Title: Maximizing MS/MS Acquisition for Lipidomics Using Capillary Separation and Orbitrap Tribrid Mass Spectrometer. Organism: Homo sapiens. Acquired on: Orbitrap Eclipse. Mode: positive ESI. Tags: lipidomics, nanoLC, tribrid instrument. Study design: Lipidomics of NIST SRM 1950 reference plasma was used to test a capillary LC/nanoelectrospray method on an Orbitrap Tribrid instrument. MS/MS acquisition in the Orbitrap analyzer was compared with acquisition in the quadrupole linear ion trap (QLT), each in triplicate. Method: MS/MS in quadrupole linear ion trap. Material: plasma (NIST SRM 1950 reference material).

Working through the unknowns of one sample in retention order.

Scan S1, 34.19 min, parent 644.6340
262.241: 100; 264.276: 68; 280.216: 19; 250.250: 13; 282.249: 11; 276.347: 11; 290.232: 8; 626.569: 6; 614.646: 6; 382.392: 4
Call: Best ion formula, uncertain: C43H82NO2+. A better scan would help confirm this. Some main peaks are unassigned, so the spectrum may be mixed.

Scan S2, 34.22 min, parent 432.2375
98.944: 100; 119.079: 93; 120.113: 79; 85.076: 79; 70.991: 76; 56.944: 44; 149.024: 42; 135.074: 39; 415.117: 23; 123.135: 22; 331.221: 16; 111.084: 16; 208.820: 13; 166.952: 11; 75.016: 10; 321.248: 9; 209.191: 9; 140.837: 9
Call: No formula scored well. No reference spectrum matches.

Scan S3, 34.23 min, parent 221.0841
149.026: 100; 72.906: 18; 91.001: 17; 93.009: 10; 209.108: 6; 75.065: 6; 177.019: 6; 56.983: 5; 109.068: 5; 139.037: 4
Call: Best ion formula, uncertain: C9H17O4S+. Estimated probability 0.57.
Fragment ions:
- 149.026 = C5H9O3S+ (C4H8O lost)

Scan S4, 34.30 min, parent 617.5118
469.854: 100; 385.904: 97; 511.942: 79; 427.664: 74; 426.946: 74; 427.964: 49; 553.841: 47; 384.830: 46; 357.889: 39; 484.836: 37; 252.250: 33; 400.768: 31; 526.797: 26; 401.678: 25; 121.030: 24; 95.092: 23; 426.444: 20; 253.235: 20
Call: Likely inorganic or metal-containing ion. Estimated probability 0.65.

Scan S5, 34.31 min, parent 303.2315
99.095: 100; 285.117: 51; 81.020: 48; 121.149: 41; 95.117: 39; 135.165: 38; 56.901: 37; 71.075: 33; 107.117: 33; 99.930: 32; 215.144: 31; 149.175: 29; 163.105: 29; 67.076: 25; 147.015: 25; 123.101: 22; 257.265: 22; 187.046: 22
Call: Best ion formula, uncertain: C20H31O2+. A better scan would help confirm this. Some main peaks are unassigned, so the spectrum may be mixed.

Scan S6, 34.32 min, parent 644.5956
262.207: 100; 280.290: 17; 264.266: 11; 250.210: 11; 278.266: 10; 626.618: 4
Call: Best ion formula, uncertain: C40H79NNaO3+. This ion alone may not settle the call. Some main peaks are unassigned, so the spectrum may be mixed.

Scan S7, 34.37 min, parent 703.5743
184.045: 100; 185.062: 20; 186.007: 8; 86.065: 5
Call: Composition C39H80N2O6P+; not identified further. A better scan would help confirm this.

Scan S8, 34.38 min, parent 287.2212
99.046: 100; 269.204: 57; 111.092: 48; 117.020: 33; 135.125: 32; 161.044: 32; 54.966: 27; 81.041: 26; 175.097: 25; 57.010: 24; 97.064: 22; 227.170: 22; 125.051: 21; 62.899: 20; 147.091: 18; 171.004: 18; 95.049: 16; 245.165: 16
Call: No formula scored well. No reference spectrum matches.

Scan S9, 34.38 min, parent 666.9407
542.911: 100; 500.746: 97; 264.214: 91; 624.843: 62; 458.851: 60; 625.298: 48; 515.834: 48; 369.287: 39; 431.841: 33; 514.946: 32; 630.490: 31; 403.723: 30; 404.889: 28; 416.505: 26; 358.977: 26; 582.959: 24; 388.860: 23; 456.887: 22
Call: Likely inorganic or metal-containing ion. Estimated probability 0.65.

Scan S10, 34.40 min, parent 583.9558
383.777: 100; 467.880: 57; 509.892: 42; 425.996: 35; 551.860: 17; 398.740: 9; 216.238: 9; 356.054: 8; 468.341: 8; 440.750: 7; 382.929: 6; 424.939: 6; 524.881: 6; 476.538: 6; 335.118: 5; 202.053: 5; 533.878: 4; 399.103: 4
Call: Likely inorganic or metal-containing ion. Estimated probability 0.65.

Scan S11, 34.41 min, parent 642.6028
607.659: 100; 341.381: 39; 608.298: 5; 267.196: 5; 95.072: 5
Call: Best ion formula, uncertain: C39H80NO5+. Some main peaks are unassigned, so the spectrum may be mixed.

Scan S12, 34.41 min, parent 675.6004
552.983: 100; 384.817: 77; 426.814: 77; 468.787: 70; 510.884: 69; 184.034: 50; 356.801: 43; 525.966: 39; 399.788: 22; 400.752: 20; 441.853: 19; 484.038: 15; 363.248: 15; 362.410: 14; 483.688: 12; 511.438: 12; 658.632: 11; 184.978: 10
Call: Likely inorganic or metal-containing ion. Estimated probability 0.65.

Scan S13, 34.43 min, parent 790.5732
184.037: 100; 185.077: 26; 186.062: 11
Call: Best ion formula, uncertain: C46H81NO7P+. Estimated probability 0.69.
Fragment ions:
- 184.037 = C4H11NO5P+

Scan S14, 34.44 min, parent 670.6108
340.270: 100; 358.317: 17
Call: Best ion formula, uncertain: C42H81NNaO3+. This ion alone may not settle the call. Some main peaks are unassigned, so the spectrum may be mixed.

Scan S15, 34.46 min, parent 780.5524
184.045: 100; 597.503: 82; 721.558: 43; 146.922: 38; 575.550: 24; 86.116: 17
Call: Best ion formula, uncertain: C44H79NO8P+.

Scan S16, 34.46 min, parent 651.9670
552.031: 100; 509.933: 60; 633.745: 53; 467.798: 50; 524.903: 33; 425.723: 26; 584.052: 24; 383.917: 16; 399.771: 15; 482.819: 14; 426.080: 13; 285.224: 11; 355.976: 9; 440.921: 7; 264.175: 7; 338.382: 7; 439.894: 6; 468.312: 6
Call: Likely inorganic or metal-containing ion. Estimated probability 0.65.

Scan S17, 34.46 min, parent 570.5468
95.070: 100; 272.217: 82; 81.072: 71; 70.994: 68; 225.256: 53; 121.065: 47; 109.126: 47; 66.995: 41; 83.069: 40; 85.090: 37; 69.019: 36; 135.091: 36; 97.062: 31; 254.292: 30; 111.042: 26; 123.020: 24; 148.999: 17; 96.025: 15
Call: No formula scored well. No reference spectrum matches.

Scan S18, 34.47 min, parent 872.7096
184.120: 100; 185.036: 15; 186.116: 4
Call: Composition C50H99NO8P+; not identified further. A better scan would help confirm this. Some main peaks are unassigned, so the spectrum may be mixed.

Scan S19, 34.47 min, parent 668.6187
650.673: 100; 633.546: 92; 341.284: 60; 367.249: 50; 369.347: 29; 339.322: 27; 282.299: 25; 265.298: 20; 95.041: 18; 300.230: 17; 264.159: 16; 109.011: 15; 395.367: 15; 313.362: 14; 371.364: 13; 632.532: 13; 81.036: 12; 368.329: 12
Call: Best ion formula, uncertain: C41H82NO5+. Some main peaks are unassigned, so the spectrum may be mixed.

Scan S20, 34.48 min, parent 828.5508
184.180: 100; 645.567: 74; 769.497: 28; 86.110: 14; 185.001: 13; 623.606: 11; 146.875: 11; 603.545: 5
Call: Best ion formula, uncertain: C46H80NNaO8P+. This ion alone may not settle the call.

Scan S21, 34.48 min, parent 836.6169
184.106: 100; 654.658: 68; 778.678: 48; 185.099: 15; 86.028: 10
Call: Best ion formula, uncertain: C48H87NO8P+. Some main peaks are unassigned, so the spectrum may be mixed.

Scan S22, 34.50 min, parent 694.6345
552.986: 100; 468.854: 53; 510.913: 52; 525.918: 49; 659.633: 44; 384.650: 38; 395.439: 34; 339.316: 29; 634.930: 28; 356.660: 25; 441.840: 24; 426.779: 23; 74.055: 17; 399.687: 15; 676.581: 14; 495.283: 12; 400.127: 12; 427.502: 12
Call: Likely inorganic or metal-containing ion. Estimated probability 0.65.

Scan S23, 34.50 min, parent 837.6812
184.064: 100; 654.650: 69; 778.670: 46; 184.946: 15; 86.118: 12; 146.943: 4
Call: Likely the lipid SM 42:1;O2 (C47H95N2O6P, [M+Na]+). This ion alone may not settle the call. Estimated probability 0.71.
Fragment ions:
- 654.650 = C43H85NNaO+
- 778.670 = C47H91N2O4P+•

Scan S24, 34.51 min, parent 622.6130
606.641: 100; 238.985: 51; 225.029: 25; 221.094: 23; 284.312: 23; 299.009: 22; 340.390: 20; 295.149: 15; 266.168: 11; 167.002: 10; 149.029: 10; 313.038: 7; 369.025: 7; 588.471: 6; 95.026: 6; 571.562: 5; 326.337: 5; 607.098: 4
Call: Best ion formula, uncertain: C40H80NO3+. A better scan would help confirm this. Some main peaks are unassigned, so the spectrum may be mixed.

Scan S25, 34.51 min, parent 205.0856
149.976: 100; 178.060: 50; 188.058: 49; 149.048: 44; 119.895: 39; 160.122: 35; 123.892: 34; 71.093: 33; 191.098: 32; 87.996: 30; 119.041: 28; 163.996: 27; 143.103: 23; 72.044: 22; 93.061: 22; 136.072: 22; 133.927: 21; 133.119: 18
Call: Neutral losses: NH3 to 188.058. No formula scored well. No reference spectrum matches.
